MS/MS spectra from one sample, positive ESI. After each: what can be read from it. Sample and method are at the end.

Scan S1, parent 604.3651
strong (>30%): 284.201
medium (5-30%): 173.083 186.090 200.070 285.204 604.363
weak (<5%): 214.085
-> Ranked ion formulas (unconfirmed): C30H55NO9P+ (score 0.22, explains 100%); C37H50NO6+ (score 0.12, explains 100%). Elutes at 1070 s.

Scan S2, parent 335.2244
strong (>30%): 69.070 [C5H9+] 83.085 [C6H11+] 86.061 95.086 [C7H11+] 97.102 [C7H13+] 111.117 [C8H15+] 114.091 135.118 [C10H15+] 303.304 321.315
medium (5-30%): 81.070 [C6H9+] 97.065 [C6H9O+] 109.101 [C8H13+] 125.097 [C8H13O+] 163.150 [C12H19+] 167.036 [C8H7O4+]
-> Ion C20H31O4+, likely [M+H]+ of C20H30O4; structure open. Estimated probability 0.78. Elutes at 1076 s.

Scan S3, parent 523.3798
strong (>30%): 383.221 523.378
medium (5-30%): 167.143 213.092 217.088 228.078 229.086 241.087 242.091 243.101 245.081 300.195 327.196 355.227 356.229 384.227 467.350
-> Ranked ion formulas (unconfirmed): C27H56O7P+ (score 0.30, explains 95%). Elutes at 1092 s.

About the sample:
Source: Burkholderia
Mass spectrometer: impact
Extract: ethyl acetate
Time: 24 h
Medium: LB
Strain: Burkholderia multivorans CF-1
Study: Burkholderia trimethoprim LB
Tags: Burkholderia, Trimethoprim
